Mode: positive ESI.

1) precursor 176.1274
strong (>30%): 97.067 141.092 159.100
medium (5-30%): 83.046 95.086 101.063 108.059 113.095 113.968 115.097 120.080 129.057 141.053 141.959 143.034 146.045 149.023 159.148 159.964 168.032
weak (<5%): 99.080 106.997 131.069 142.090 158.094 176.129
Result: Ion formula C8H18NO3+; adduct and structure open. A better scan would help confirm this. It comes off at 99 s.

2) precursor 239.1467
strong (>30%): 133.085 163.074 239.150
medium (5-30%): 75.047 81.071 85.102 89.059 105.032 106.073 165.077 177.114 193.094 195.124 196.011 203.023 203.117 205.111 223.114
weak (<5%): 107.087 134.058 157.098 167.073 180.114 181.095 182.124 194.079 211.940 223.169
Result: Best ion formula, uncertain: C10H23O6+. A better scan would help confirm this. It comes off at 97 s.

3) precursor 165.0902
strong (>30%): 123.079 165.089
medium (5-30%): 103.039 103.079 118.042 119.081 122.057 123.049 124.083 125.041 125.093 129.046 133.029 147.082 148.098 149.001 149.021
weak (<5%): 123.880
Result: Mass differences fit C2H2O to 123.079. It comes off at 113 s.

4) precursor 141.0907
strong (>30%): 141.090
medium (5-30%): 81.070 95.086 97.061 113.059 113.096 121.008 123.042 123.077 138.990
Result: C8H13O2+; most likely C8H12O2 as [M+H]+. No structure assigned. Estimated probability 0.88. It comes off at 113 s.
Annotated peaks: 81.070 = C6H9+ (loss of C2H4O2) | 95.086 = C7H11+ (loss of CH2O2) | 113.059 = C6H9O2+ (loss of C2H4) | 113.096 = C7H13O+ (loss of CO) | 141.090 = C8H13O2+ (precursor)
Ranked candidates for C8H12O2 [M+H]+: 20% 3-ethyl-2-hydroxy-4-methylcyclopent-2-en-1-one, CCC1=C(O)C(=O)CC1C | 8% 4-Ethyl-2-hydroxy-3-methyl-2-cyclopenten-1-one, CCC1CC(=O)C(O)=C1C | 5% 2-methylcyclopentane-1,1-dicarbaldehyde, CC1CCCC1(C=O)C=O | 3% 3-Propyl-1,2-cyclopentanedione, CCCC1CCC(=O)C1=O | 64% other

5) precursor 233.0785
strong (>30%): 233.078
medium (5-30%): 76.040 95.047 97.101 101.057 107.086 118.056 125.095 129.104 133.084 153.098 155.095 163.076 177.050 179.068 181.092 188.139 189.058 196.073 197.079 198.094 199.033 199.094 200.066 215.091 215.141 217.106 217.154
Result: Low-mass fragments fit 107.086 C8H11+, 97.101 C7H13+, 76.040 C2H6NO2+. It comes off at 113 s.

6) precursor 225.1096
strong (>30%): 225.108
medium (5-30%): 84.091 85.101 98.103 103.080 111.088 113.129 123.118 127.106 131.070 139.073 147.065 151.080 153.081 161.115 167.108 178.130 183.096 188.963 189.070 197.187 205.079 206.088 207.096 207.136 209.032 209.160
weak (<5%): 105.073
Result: Mass differences fit C2H8NO4P to 84.091. Low-mass fragments fit 85.101 C6H13+. It comes off at 92 s.

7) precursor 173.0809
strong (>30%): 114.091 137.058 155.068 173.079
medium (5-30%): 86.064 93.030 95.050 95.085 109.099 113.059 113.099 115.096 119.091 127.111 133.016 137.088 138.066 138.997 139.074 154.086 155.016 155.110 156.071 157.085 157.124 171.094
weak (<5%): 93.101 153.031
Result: Mass differences fit C2H4O2 to 113.059. Low-mass fragments fit 95.050 C6H7O+. It comes off at 87 s.

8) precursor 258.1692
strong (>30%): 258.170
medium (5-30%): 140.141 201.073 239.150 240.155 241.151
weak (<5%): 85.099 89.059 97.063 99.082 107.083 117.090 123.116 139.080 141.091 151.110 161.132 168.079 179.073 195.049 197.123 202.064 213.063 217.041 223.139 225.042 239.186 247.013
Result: Low-mass fragments fit 141.091 C8H13O2+, 89.059 C4H9O2+. Possible markers: 89.059 (polyethylene glycol unit). It comes off at 91 s.

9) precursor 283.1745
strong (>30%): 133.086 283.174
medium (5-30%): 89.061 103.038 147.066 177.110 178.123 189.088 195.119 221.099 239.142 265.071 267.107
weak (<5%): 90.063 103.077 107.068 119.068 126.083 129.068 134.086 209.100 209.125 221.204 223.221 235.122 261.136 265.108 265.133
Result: [M+H]+ of C12H26O7; best candidate, uncertain: Hexaethylene glycol, OCCOCCOCCOCCOCCOCCO. It comes off at 114 s.

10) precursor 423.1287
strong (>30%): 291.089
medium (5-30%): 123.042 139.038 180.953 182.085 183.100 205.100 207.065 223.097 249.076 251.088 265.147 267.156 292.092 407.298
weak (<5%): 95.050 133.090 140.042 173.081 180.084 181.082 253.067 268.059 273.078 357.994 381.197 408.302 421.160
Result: Ion formula C20H23O10+; adduct and structure open. A better scan would help confirm this. It comes off at 91 s.

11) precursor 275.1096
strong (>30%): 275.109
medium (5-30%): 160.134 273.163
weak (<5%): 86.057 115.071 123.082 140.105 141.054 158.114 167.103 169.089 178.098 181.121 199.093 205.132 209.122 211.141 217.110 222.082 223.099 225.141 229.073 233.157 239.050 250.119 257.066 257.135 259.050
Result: No annotation. It comes off at 105 s.

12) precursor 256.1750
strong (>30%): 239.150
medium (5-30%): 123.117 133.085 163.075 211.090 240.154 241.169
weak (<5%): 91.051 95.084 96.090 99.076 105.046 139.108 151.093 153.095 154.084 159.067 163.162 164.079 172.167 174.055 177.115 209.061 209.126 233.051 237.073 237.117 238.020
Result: Low-mass fragments fit 123.117 C9H15+. It comes off at 76 s.

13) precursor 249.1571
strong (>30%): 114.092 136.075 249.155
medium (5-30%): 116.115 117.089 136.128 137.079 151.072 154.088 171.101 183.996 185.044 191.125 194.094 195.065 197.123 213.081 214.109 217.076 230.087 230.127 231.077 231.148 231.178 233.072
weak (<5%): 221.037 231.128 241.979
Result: Best ion formula, uncertain: C12H22N2NaO2+. This ion alone may not settle the call. Estimated probability 0.74. It comes off at 80 s.
Annotated peaks: 114.092 = C6H12NO+ | 136.075 = C8H10NO+ | 151.072 = C7H12NaO2+ (loss of C5H10N2) | 231.148 = C12H20N2NaO+ (loss of H2O) | 249.155 = C12H22N2NaO2+ (precursor)

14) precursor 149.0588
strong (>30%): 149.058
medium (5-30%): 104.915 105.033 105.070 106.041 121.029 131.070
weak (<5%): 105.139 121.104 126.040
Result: C9H9O2+; most likely C9H8O2 as [M+H]+. No structure assigned. Estimated probability 0.74. It comes off at 106 s.
Annotated peaks: 105.033 = C7H5O+ (loss of C2H4O) | 105.070 = C8H9+ (loss of CO2) | 106.041 = C7H6O+• | 121.029 = C7H5O2+ (loss of C2H4) | 149.058 = C9H9O2+ (precursor)

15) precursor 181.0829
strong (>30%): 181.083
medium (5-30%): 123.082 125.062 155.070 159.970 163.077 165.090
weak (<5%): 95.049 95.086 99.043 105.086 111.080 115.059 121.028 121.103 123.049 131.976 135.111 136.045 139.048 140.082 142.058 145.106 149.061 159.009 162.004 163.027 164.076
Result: Best ion formula, uncertain: C8H14NaO3+. This ion alone may not settle the call. It comes off at 99 s.

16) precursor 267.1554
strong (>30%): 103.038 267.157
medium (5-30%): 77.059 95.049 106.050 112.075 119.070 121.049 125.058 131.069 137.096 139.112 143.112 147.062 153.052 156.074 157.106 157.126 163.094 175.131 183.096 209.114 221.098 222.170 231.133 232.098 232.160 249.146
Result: Mass differences fit 2 H2O to 231.133. Low-mass fragments fit 139.112 C9H15O+, 119.070 C5H11O3+, 106.050 C3H8NO3+, 103.038 C4H7O3+, 77.059 C3H9O2+. It comes off at 80 s.

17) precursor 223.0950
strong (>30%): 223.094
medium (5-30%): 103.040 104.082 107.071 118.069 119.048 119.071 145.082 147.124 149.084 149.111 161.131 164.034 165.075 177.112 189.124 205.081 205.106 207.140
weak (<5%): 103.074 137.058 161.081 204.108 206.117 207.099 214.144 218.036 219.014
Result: Low-mass fragments fit 147.124 C5H15N4O+, 104.082 C3H10N3O+. It comes off at 108 s.

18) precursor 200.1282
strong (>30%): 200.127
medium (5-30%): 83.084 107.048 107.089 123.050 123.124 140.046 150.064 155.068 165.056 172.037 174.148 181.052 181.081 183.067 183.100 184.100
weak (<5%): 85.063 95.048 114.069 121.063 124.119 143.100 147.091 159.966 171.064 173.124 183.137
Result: Best ion formula, uncertain: C10H18NO3+. It comes off at 84 s.

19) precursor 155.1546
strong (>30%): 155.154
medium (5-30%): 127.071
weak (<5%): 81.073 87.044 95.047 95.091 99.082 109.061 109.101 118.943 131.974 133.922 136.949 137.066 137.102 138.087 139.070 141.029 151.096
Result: Low-mass fragments fit 109.101 C8H13+. It comes off at 76 s.

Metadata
Species named by the depositors: Homo sapiens
Mass spectrometer: maXis
Preparation in this study: Skin swabs extracted and analysed by untargeted LC-MS/MS on a maXis QTOF instrument.
Data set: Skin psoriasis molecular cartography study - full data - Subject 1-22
